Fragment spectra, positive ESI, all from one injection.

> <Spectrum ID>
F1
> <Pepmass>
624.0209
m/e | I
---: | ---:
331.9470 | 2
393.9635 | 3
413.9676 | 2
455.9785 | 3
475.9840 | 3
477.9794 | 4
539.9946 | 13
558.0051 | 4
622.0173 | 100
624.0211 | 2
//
Likely inorganic or metal-containing ion. Retention 431 s.

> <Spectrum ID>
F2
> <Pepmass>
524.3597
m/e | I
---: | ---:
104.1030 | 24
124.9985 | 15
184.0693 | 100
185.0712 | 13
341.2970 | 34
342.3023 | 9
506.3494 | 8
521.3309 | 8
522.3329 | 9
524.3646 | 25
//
Tentative composition C26H53NO7P+. The selected precursor is its M+2 isotope peak. Retention 439 s.

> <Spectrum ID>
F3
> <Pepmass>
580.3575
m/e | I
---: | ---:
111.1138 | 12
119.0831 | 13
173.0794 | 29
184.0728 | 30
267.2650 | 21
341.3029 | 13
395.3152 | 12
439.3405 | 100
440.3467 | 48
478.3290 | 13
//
Fragment formulas: 478.3290 C24H49NO6P+, 439.3405 C26H47O5+, 267.2650 C18H35O+, 173.0794 C8H13O4+. Tentative composition C28H55NO9P+. Retention 440 s.

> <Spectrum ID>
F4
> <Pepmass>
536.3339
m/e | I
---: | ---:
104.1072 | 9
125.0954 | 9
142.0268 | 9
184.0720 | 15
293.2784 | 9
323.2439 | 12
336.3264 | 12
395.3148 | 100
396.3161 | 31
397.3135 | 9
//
Peaks explained: 395.3148 C24H43O4+, 336.3264 C22H42NO+, 125.0954 C8H13O+, 104.1072 C5H14NO+. Tentative composition C26H51NO8P+. Retention 443 s.

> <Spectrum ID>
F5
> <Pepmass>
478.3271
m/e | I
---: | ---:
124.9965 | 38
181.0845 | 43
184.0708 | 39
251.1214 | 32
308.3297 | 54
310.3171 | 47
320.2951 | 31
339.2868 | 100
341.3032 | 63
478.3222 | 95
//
Tentative formulas, best first: C26H44N3O5+ 0.13. Retention 447 s.

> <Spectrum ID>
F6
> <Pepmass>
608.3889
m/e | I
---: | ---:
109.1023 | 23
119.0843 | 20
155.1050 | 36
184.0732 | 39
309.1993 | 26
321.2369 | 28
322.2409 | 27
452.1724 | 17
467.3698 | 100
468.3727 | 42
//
Tentative composition C30H59NO9P+. Retention 448 s.

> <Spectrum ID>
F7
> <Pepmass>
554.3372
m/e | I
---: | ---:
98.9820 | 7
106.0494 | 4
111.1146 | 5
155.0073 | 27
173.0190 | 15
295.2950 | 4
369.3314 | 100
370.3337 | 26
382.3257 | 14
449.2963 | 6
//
Probably LPS 20:0, C26H52NO9P, as [M+H]+. A better scan would help confirm this. Retention 449 s.

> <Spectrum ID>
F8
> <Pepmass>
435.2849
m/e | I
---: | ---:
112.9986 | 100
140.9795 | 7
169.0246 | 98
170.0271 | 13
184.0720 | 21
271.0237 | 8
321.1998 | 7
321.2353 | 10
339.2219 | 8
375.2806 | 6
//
Likely formula C22H45O7P ([M+H-H2O]+, ion C22H44O6P+). A better scan would help confirm this. Retention 455 s.
Possible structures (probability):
  CCCCCCCCCCCCCCCCCC(=O)OCC(O)COP(=O)(O)OC as [M+H-H2O]+ (0.15)
  (4-octadecanoyloxy-3-oxobutyl)phosphonic acid, CCCCCCCCCCCCCCCCCC(=O)OCC(=O)CCP(=O)(O)O as [M+H]+ (0.04)
  something else (0.81)

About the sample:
Sample origin: Homo sapiens
Acquired on: maXis
Study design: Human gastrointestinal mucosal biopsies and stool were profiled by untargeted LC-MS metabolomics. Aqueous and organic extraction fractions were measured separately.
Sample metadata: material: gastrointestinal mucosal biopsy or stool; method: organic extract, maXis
Title: Human dataset
Keywords: Human, Gastrointestinal tract
